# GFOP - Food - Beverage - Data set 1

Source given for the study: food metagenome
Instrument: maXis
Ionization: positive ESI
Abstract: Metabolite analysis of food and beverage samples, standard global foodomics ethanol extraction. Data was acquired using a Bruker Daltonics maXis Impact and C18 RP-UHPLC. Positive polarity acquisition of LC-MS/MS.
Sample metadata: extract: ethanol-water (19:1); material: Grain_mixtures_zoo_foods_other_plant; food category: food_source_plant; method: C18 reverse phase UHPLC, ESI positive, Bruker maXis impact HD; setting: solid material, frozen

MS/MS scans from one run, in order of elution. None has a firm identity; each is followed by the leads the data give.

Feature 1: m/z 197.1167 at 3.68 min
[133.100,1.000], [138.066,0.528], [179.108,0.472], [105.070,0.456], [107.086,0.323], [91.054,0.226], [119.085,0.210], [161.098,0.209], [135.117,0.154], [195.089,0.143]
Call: [M+H]+ of C11H16O3, probably Loliolide, CC1(C)CC(O)CC2(C)OC(=O)C=C12. Confidence 0.85.
Structure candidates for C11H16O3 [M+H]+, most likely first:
  Loliolide, CC1(C)CC(O)CC2(C)OC(=O)C=C12 85%
  something else 15%
Peak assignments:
  135.117 = C10H15+ (CH2O3 lost)
  133.100 = C10H13+ (CH2O2 + H2O lost)
  119.085 = C9H11+ (C2H6O3 lost)
  107.086 = C8H11+ (C3H6O3 lost)
  105.070 = C8H9+ (C3H8O3 lost)
  91.054 = C7H7+

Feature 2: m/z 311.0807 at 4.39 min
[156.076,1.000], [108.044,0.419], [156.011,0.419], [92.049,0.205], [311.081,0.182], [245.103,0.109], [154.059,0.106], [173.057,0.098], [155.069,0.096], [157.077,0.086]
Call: [M+H]+ of C12H14N4O4S, probably Sulfadimethoxine, COc1cc(NS(=O)(=O)c2ccc(N)cc2)nc(OC)n1. Class: Benzene and substituted derivatives. Confidence 0.79.
Structure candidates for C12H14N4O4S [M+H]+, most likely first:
  Sulfadimethoxine, COc1cc(NS(=O)(=O)c2ccc(N)cc2)nc(OC)n1 79%
  sulphamoprine, COc1cc(OC)nc(NS(=O)(=O)c2ccc(N)cc2)n1 9%
  Sulfadoxine, COc1ncnc(NS(=O)(=O)c2ccc(N)cc2)c1OC 5%
  something else 7%
Peak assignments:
  311.081 = C12H15N4O4S+ (precursor)
  245.103 = C12H13N4O2+ (H2O2S lost)
  156.076 = C6H10N3O2+ from *Nc1cc(OC)nc(OC)n1
  156.011 = C6H6NO2S+ from *S(=O)(=O)c1ccc(N)cc1
  155.069 = C8H11O3+
  154.059 = C6H8N3O2+ from *Nc1cc(OC)nc(OC)n1
  108.044 = C6H6NO+
  92.049 = C6H6N+ from *c1ccc(N)cc1

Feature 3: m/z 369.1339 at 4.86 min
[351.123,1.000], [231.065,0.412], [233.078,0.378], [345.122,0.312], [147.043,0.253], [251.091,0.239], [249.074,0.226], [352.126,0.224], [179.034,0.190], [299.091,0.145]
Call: C21H21O6+; most likely C21H20O6 as [M+H]+. No structure assigned. Confidence 0.86.
Peak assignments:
  351.123 = C21H19O5+ (H2O lost)
  299.091 = C17H15O5+ (C4H6O lost)
  251.091 = C13H15O5+
  249.074 = C13H13O5+
  233.078 = C13H13O4+
  231.065 = C13H11O4+
  179.034 = C9H7O4+
  147.043 = C9H7O2+

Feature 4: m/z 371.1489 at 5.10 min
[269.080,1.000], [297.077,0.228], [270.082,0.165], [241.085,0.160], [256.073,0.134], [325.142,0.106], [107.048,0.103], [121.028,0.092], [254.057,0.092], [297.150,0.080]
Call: Ion formula probably C21H23O6+. Confidence 0.51.
Peak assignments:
  325.142 = C20H21O4+ (CH2O2 lost)
  297.077 = C17H13O5+ (C4H10O lost)
  269.080 = C16H13O4+
  241.085 = C15H13O3+
  121.028 = C7H5O2+
  107.048 = C7H7O+

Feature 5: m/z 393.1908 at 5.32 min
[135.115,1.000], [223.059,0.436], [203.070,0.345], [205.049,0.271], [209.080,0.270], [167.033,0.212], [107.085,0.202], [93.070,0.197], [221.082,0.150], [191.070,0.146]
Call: Ion formula probably C21H29O7+. A better scan would help confirm this. Confidence 0.75.
Peak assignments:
  223.059 = C11H11O5+
  221.082 = C12H13O4+
  209.080 = C11H13O4+
  205.049 = C11H9O4+
  203.070 = C12H11O3+
  191.070 = C11H11O3+
  167.033 = C8H7O4+
  135.115 = C10H15+
  107.085 = C8H11+
  93.070 = C7H9+

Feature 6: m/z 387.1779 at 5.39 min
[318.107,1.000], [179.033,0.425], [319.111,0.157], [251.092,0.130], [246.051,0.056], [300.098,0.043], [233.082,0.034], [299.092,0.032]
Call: Ion formula probably C20H28NaO6+. Confidence 0.63.
Peak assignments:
  251.092 = C13H15O5+
  179.033 = C9H7O4+

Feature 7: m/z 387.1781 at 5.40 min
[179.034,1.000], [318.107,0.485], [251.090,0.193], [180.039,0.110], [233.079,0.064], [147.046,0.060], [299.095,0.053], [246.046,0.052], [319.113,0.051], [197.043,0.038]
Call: Ion formula probably C20H28NaO6+. Confidence 0.63.
Peak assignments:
  179.034 = C9H7O4+

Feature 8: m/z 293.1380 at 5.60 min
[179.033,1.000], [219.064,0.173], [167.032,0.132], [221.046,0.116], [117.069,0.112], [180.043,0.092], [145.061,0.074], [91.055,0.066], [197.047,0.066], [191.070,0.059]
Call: Ion formula probably C16H21O5+. Confidence 0.84.
Peak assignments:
  219.064 = C12H11O4+ (C4H10O lost)
  191.070 = C11H11O3+
  179.033 = C9H7O4+
  167.032 = C8H7O4+
  117.069 = C9H9+
  91.055 = C7H7+

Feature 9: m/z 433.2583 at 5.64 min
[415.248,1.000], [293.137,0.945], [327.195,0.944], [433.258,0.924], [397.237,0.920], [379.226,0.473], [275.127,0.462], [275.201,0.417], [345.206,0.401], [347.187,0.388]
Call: C25H37O6+; most likely C25H36O6 as [M+H]+. No structure assigned. Confidence 0.88.
Peak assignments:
  433.258 = C25H37O6+ (precursor)
  415.248 = C25H35O5+ (H2O lost)
  397.237 = C25H33O4+ (2 H2O lost)
  379.226 = C25H31O3+ (3 H2O lost)
  345.206 = C21H29O4+ (C4H8O2 lost)
  327.195 = C21H27O3+
  293.137 = C16H21O5+
  275.201 = C18H27O2+
  275.127 = C16H19O4+

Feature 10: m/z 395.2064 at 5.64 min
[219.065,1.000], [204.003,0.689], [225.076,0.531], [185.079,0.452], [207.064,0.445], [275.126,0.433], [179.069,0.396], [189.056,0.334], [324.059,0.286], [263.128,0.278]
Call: C21H31O7+; most likely C21H30O7 as [M+H]+. No structure assigned. A better scan would help confirm this. Confidence 0.89.
Peak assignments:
  275.126 = C16H19O4+
  263.128 = C15H19O4+
  225.076 = C11H13O5+
  219.065 = C12H11O4+
  207.064 = C11H11O4+
  185.079 = C9H13O4+
  179.069 = C10H11O3+

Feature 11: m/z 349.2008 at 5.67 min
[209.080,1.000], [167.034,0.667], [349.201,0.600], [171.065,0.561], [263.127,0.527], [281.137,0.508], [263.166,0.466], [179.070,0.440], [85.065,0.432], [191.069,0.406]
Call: C20H29O5+; most likely C20H28O5 as [M+H]+. No structure assigned. Confidence 0.88.
Peak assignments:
  349.201 = C20H29O5+ (precursor)
  281.137 = C15H21O5+ (C5H8 lost)
  263.127 = C15H19O4+ (C5H10O lost)
  209.080 = C11H13O4+
  191.069 = C11H11O3+
  179.070 = C10H11O3+
  171.065 = C8H11O4+
  167.034 = C8H7O4+
  85.065 = C5H9O+

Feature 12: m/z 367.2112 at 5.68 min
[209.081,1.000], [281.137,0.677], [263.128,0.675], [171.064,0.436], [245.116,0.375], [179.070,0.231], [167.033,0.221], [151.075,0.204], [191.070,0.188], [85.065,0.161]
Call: C20H31O6+; most likely C20H30O6 as [M+H]+. No structure assigned. Confidence 0.80.
Peak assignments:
  281.137 = C15H21O5+ (C5H10O lost)
  263.128 = C15H19O4+
  209.081 = C11H13O4+
  191.070 = C11H11O3+
  179.070 = C10H11O3+
  171.064 = C8H11O4+
  167.033 = C8H7O4+
  151.075 = C9H11O2+
  85.065 = C5H9O+

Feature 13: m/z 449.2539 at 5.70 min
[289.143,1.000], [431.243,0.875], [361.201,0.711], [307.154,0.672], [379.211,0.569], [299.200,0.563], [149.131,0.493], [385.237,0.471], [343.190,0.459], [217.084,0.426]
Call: Ion formula probably C25H37O7+. Confidence 0.90.
Peak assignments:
  431.243 = C25H35O6+ (H2O lost)
  385.237 = C24H33O4+ (CH2O2 + H2O lost)
  379.211 = C21H31O6+ (C4H6O lost)
  361.201 = C21H29O5+ (C4H8O2 lost)
  343.190 = C21H27O4+
  307.154 = C17H23O5+
  299.200 = C20H27O2+
  289.143 = C17H21O4+
  217.084 = C13H13O3+
  149.131 = C11H17+

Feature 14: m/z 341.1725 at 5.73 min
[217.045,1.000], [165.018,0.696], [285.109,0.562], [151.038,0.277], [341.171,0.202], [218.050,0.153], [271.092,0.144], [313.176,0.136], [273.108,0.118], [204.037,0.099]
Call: C19H26NaO4+; most likely C19H26O4 as [M+Na]+. No structure assigned. This ion alone may not settle the call. Confidence 0.88.
Peak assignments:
  341.171 = C19H26NaO4+ (precursor)
  313.176 = C18H26NaO3+ (CO lost)
  285.109 = C15H18NaO4+ (C4H8 lost)
  273.108 = C14H18NaO4+ (C5H8 lost)
  271.092 = C14H16NaO4+ (C5H10 lost)
  217.045 = C10H10NaO4+
  165.018 = C8H5O4+
  151.038 = C8H7O3+

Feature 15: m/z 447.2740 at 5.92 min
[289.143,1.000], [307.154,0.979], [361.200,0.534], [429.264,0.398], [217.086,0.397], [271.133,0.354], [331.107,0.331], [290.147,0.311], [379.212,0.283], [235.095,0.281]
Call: C26H39O6+; most likely C26H38O6 as [M+H]+. No structure assigned. Confidence 0.85.
Peak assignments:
  429.264 = C26H37O5+ (H2O lost)
  379.212 = C21H31O6+ (C5H8 lost)
  361.200 = C21H29O5+ (C5H10O lost)
  307.154 = C17H23O5+
  289.143 = C17H21O4+
  271.133 = C17H19O3+
  235.095 = C13H15O4+
  217.086 = C13H13O3+

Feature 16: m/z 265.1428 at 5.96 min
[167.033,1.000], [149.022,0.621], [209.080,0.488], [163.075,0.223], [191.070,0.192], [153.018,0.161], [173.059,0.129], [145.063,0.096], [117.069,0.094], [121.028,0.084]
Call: C15H21O4+; most likely C15H20O4 as [M+H]+. No structure assigned. Confidence 0.83.
Structure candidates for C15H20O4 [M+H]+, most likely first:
  CC(C)=CCc1c(O)cc(O)c(C(=O)C(C)C)c1O 33%
  CC(C)=CCC1=C(O)C(=O)C(C(=O)CC(C)C)=C1O 7%
  something else 60%
Peak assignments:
  209.080 = C11H13O4+ (C4H8 lost)
  191.070 = C11H11O3+ (C4H10O lost)
  167.033 = C8H7O4+ (C7H14 lost)
  163.075 = C10H11O2+
  153.018 = C7H5O4+
  149.022 = C8H5O3+
  145.063 = C10H9O+
  121.028 = C7H5O2+
  117.069 = C9H9+

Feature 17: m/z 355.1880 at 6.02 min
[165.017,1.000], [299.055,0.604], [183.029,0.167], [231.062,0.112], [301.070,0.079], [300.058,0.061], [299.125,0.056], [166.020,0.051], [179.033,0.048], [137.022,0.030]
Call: C20H28NaO4+; most likely C20H28O4 as [M+Na]+. No structure assigned. This ion alone may not settle the call. Confidence 0.89.
Peak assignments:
  299.125 = C16H20NaO4+ (C4H8 lost)
  231.062 = C11H12NaO4+
  179.033 = C9H7O4+
  165.017 = C8H5O4+

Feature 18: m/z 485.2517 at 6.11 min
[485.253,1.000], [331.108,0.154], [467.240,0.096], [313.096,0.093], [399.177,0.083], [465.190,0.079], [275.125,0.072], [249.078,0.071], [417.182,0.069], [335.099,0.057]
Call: The ion is C26H38NaO7+. This ion alone may not settle the call.

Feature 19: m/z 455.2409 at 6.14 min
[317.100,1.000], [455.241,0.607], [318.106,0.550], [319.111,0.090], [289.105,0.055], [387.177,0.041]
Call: Ion formula probably C25H36NaO6+.

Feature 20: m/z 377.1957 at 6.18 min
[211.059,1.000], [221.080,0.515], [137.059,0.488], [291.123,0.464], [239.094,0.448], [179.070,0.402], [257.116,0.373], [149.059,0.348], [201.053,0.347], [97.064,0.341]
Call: C21H29O6+; most likely C21H28O6 as [M+H]+. No structure assigned. Confidence 0.81.
Peak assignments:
  291.123 = C16H19O5+ (C5H10O lost)
  257.116 = C16H17O3+
  221.080 = C12H13O4+
  211.059 = C10H11O5+
  201.053 = C12H9O3+
  179.070 = C10H11O3+
  149.059 = C9H9O2+
  137.059 = C8H9O2+
  97.064 = C6H9O+

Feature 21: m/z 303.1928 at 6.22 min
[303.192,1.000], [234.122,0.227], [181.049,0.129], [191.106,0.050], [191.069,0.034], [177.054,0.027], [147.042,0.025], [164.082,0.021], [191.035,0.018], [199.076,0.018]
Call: C17H28NaO3+; most likely C17H28O3 as [M+Na]+. No structure assigned. Confidence 0.82.
Peak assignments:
  303.192 = C17H28NaO3+ (precursor)
  191.106 = C12H15O2+
  147.042 = C7H8NaO2+

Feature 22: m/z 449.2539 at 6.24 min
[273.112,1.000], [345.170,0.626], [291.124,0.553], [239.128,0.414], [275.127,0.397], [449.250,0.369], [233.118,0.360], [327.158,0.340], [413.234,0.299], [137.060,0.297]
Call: The ion is C25H37O7+. A better scan would help confirm this. Confidence 0.95.
Peak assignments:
  449.250 = C25H37O7+ (precursor)
  345.170 = C20H25O5+
  275.127 = C16H19O4+
  273.112 = C16H17O4+
  239.128 = C13H19O4+
  233.118 = C14H17O3+
  137.060 = C8H9O2+

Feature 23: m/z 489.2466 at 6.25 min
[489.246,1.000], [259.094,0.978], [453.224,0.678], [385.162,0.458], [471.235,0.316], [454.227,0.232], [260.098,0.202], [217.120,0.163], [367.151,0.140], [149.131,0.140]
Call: C25H38NaO8+; most likely C25H38O8 as [M+Na]+. No structure assigned. Confidence 0.72.
Peak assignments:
  471.235 = C25H36NaO7+ (H2O lost)
  149.131 = C11H17+

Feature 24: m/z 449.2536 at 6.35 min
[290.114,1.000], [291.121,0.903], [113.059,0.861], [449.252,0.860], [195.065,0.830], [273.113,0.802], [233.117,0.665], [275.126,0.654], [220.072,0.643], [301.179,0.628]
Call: C25H37O7+; most likely C25H36O7 as [M+H]+. No structure assigned. Confidence 0.74.
Peak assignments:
  449.252 = C25H37O7+ (precursor)
  301.179 = C19H25O3+
  291.121 = C16H19O5+
  275.126 = C16H19O4+
  273.113 = C16H17O4+
  233.117 = C14H17O3+
  195.065 = C10H11O4+
  113.059 = C6H9O2+

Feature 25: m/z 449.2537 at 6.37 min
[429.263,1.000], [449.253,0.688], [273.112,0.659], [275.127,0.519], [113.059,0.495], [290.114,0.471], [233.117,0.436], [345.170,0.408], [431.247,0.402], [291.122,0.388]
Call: C25H37O7+; most likely C25H36O7 as [M+H]+. No structure assigned. Confidence 0.73.
Peak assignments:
  449.253 = C25H37O7+ (precursor)
  345.170 = C20H25O5+
  291.122 = C16H19O5+
  275.127 = C16H19O4+
  273.112 = C16H17O4+
  233.117 = C14H17O3+
  113.059 = C6H9O2+

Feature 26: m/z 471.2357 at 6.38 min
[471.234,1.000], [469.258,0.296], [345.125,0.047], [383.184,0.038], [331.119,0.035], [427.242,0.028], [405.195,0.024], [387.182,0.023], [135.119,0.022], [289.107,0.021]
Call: The ion is C25H36NaO7+. This ion alone may not settle the call.

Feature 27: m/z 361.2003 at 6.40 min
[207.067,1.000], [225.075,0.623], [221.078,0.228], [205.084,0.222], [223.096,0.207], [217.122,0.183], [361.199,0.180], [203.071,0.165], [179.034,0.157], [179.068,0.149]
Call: C21H29O5+; most likely C21H28O5 as [M+H]+. No structure assigned. Confidence 0.72.
Peak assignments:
  361.199 = C21H29O5+ (precursor)
  225.075 = C11H13O5+
  223.096 = C12H15O4+
  221.078 = C12H13O4+
  217.122 = C14H17O2+
  205.084 = C12H13O3+
  203.071 = C12H11O3+
  179.034 = C9H7O4+

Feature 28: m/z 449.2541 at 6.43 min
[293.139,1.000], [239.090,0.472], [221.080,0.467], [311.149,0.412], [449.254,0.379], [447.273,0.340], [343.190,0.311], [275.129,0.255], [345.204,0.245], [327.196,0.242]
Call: Ion formula probably C25H37O7+. Confidence 0.59.
Peak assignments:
  449.254 = C25H37O7+ (precursor)
  345.204 = C21H29O4+
  343.190 = C21H27O4+
  327.196 = C21H27O3+
  311.149 = C16H23O6+
  293.139 = C16H21O5+
  275.129 = C16H19O4+
  239.090 = C12H15O5+
  221.080 = C12H13O4+

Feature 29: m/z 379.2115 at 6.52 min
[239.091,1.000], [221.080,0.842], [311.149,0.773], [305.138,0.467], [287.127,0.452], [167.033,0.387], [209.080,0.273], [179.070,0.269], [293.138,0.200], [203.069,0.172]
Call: Ion formula probably C21H31O6+. Possibly formed in the source. Confidence 0.82.
Peak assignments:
  311.149 = C16H23O6+ (C5H8 lost)
  305.138 = C17H21O5+ (C4H10O lost)
  293.138 = C16H21O5+ (C5H10O lost)
  239.091 = C12H15O5+
  221.080 = C12H13O4+
  209.080 = C11H13O4+
  203.069 = C12H11O3+
  179.070 = C10H11O3+
  167.033 = C8H7O4+

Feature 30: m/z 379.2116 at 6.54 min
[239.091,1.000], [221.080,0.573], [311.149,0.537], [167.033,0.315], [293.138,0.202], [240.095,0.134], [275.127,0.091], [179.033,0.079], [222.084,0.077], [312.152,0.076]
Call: Ion formula probably C21H31O6+. This ion alone may not settle the call. Confidence 0.90.
Peak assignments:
  311.149 = C16H23O6+ (C5H8 lost)
  293.138 = C16H21O5+ (C5H10O lost)
  275.127 = C16H19O4+
  239.091 = C12H15O5+
  221.080 = C12H13O4+
  179.033 = C9H7O4+
  167.033 = C8H7O4+

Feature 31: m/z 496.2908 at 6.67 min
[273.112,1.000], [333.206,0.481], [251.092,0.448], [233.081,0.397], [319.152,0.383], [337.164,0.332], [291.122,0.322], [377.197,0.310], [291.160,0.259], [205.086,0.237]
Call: The ion is C26H42NO8+. This ion alone may not settle the call. Confidence 0.91.
Peak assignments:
  337.164 = C18H25O6+
  333.206 = C20H29O4+
  319.152 = C18H23O5+
  291.160 = C17H23O4+
  291.122 = C16H19O5+
  251.092 = C13H15O5+
  233.081 = C13H13O4+
  205.086 = C12H13O3+

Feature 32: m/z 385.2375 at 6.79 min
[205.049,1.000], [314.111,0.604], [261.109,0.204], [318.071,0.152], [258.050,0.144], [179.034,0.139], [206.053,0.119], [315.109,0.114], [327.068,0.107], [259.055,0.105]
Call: Ion formula probably C24H33O4+. Some main peaks are unassigned, so the spectrum may be mixed.

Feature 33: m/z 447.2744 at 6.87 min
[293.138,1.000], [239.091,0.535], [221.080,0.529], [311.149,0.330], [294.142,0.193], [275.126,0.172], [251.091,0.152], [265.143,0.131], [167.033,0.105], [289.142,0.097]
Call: C26H39O6+; most likely C26H38O6 as [M+H]+. No structure assigned. Confidence 0.83.
Peak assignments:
  311.149 = C16H23O6+
  293.138 = C16H21O5+
  289.142 = C17H21O4+
  275.126 = C16H19O4+
  265.143 = C15H21O4+
  251.091 = C13H15O5+
  239.091 = C12H15O5+
  221.080 = C12H13O4+
  167.033 = C8H7O4+

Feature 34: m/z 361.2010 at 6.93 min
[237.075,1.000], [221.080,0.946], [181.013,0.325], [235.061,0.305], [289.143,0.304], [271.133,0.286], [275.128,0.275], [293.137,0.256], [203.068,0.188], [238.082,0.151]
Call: Ion formula probably C21H29O5+. Confidence 0.86.
Peak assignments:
  293.137 = C16H21O5+ (C5H8 lost)
  289.143 = C17H21O4+ (C4H8O lost)
  275.128 = C16H19O4+ (C5H10O lost)
  271.133 = C17H19O3+ (C4H10O2 lost)
  237.075 = C12H13O5+
  235.061 = C12H11O5+
  221.080 = C12H13O4+
  203.068 = C12H11O3+
  181.013 = C8H5O5+
